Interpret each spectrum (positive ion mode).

{"spectrum": 1, "precursor_mz": 492.2809, "masses": [119.0848,133.0992,175.1467,176.1483,215.1804,293.2103,355.2110,413.2542,415.2303,416.2368], "heights": [0.161,0.064,1.000,0.090,0.059,0.057,0.070,0.079,0.427,0.101], "annotation": ["C9H11+","","C13H19+","","","C18H29O3+ (loss of C5H13NO7)","C19H31O6+ (loss of C4H11NO4)","C22H37O7+ (loss of CH5NO3)","C21H35O8+ (loss of C2H7NO2)",""]}
Likely formula C23H38O10 ([M+NH4]+, ion C23H42NO10+). (p = 0.86). Retention 324 s.
Possible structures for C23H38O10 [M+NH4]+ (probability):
  0.09 (4,6,7,9-tetraacetyloxy-5-propyldecan-2-yl) acetate, CCCC(C(CC(C)OC(C)=O)OC(C)=O)C(OC(C)=O)C(CC(C)OC(C)=O)OC(C)=O
  0.05 CCCC(CC(CC(CC(CC(C)OC(C)=O)OC(C)=O)OC(C)=O)OC(C)=O)OC(C)=O (in silico)
  0.86 something else

{"spectrum": 2, "precursor_mz": 492.2806, "masses": [119.0844,133.0998,175.1476,176.1508,233.1895,295.1895,355.2094,415.2309,416.2357,492.2735], "heights": [0.137,0.097,1.000,0.153,0.052,0.050,0.065,0.499,0.123,0.046], "annotation": ["C9H11+","","C13H19+","","C16H25O+","C17H27O4+ (loss of C6H15NO6)","C19H31O6+ (loss of C4H11NO4)","C21H35O8+ (loss of C2H7NO2)","","C23H42NO10+ precursor"]}
Likely formula C23H38O10 ([M+NH4]+, ion C23H42NO10+). Class: Carboxylic acids and derivatives. (p = 0.86). Retention 325 s.
Possible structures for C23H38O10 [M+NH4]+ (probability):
  0.09 (4,6,7,9-tetraacetyloxy-5-propyldecan-2-yl) acetate, CCCC(C(CC(C)OC(C)=O)OC(C)=O)C(OC(C)=O)C(CC(C)OC(C)=O)OC(C)=O
  0.05 CCCC(CC(CC(CC(CC(C)OC(C)=O)OC(C)=O)OC(C)=O)OC(C)=O)OC(C)=O (in silico)
  0.86 something else

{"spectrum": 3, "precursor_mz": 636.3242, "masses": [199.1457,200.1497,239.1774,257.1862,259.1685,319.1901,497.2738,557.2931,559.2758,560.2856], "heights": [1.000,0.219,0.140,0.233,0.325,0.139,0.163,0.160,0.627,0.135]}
Ion formula probably C29H50NO14+. Another ion of the same compound would help confirm this. Retention 316 s.

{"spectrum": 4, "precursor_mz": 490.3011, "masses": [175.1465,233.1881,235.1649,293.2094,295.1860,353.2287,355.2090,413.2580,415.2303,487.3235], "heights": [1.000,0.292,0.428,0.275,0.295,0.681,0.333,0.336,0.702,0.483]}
Likely formula C24H40O9 ([M+NH4]+, ion C24H44NO9+). Retention 319 s.

{"spectrum": 5, "precursor_mz": 492.2802, "masses": [119.0853,133.1002,175.1472,176.1503,233.1869,355.2098,413.2512,415.2335,416.2387,435.2423], "heights": [0.169,0.110,1.000,0.082,0.137,0.199,0.134,0.444,0.122,0.119], "annotation": ["C9H11+","C10H13+","C13H19+","","","C19H31O6+ (loss of C4H11NO4)","C22H37O7+ (loss of CH5NO3)","C21H35O8+ (loss of C2H7NO2)","",""]}
Likely formula C23H38O10 ([M+NH4]+, ion C23H42NO10+). (p = 0.82). Retention 323 s.
Possible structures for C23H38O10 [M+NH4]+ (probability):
  0.09 (4,6,7,9-tetraacetyloxy-5-propyldecan-2-yl) acetate, CCCC(C(CC(C)OC(C)=O)OC(C)=O)C(OC(C)=O)C(CC(C)OC(C)=O)OC(C)=O
  0.05 CCCC(CC(CC(CC(CC(C)OC(C)=O)OC(C)=O)OC(C)=O)OC(C)=O)OC(C)=O (in silico)
  0.86 something else

{"spectrum": 6, "precursor_mz": 416.2366, "masses": [105.0667,117.0702,119.0854,121.0992,133.1006,175.1475,176.1484,193.1584,233.1912,416.2388], "heights": [0.096,0.041,0.213,0.048,0.182,1.000,0.183,0.099,0.040,0.063], "annotation": ["","C9H9+","C9H11+","","C10H13+","C13H19+","","C13H21O+","","C23H34N3O2S+ precursor"]}
Likely formula C23H33N3O2S ([M+H]+, ion C23H34N3O2S+). (p = 0.74). Retention 324 s.
Possible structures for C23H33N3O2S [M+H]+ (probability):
  0.53 Cc1cc(C(C)(C)C)cc(C)c1CN1CCN(c2ccc(S(N)(=O)=O)cc2)CC1
  0.47 something else

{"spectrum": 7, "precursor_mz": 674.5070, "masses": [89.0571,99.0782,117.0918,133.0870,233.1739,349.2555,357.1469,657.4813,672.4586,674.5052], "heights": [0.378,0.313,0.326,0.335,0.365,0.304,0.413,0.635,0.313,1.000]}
Ion formula probably C33H72NO12+. A better scan would help confirm this. Retention 317 s.

{"spectrum": 8, "precursor_mz": 495.2574, "masses": [119.0827,133.1007,175.1471,315.1942,375.2204,415.2389,435.2339,437.2190,493.2477,495.2577], "heights": [0.087,0.165,0.650,0.087,0.095,0.108,0.208,0.133,0.164,1.000], "annotation": ["","C10H13+","C13H19+","C18H28NaO3+ (loss of C6H12O6)","","","C22H36NaO7+ (loss of C2H4O2)","","","C24H40NaO9+ precursor"]}
Ion formula probably C24H40NaO9+. A better scan would help confirm this. (p = 0.80). Retention 323 s.

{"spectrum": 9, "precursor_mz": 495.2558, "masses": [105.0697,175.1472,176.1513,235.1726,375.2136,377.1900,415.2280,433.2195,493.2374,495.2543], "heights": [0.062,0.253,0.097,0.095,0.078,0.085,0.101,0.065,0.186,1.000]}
Ion formula probably C24H40NaO9+. A better scan would help confirm this. Retention 321 s.

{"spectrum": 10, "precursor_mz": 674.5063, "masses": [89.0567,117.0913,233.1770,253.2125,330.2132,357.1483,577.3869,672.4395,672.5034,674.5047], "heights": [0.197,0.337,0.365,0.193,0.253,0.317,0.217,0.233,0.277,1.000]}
Ion formula probably C33H72NO12+. A better scan would help confirm this. Some main peaks are unassigned, so the spectrum may be mixed. Retention 318 s.

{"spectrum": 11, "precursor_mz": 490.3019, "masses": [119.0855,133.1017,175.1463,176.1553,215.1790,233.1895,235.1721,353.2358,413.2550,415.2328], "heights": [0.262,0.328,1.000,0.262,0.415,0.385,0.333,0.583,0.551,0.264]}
Ion formula probably C24H44NO9+. A better scan would help confirm this. Retention 321 s.

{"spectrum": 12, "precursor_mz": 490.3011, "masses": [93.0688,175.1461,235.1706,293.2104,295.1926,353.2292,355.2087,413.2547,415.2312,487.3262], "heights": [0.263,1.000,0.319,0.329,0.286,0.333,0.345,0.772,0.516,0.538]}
Ion formula probably C24H44NO9+. A better scan would help confirm this. Retention 320 s.

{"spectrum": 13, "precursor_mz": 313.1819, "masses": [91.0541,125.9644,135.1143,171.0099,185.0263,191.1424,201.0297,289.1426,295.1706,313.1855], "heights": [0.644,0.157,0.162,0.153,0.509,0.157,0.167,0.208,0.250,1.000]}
Losses from the precursor: H2O to 295.1706. Fragments with one fitting formula: 91.0541 C7H7+. Often a marker: 91.0541 (benzyl or tropylium); isomers are possible. Tentative formulas, best first: C17H29O3S+ (score 0.18, explains 42%). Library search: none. Retention 320 s.

{"spectrum": 14, "precursor_mz": 492.2811, "masses": [119.0843,175.1466,233.1863,235.1690,295.1913,355.2132,413.2587,415.2301,435.2312,444.1536], "heights": [0.346,1.000,0.301,0.540,0.488,0.579,0.238,0.991,0.247,0.341], "annotation": ["C9H11+","","","C15H23O2+","C17H27O4+ (loss of C6H15NO6)","C22H29NO3+•","","C21H35O8+ (loss of C2H7NO2)","",""]}
Ion formula C23H42NO10+; adduct and structure open. (p = 0.94). Retention 317 s.

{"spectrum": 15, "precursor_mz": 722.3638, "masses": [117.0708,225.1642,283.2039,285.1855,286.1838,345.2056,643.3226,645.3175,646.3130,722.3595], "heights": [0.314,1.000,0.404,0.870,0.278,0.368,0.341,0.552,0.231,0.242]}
No confident formula. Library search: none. Retention 325 s.

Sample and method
Source: Homo sapiens
Acquired on: maXis impact HD
This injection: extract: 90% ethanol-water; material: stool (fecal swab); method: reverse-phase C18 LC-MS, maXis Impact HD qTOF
Study: American Gut Phase 1 - Metabolomics
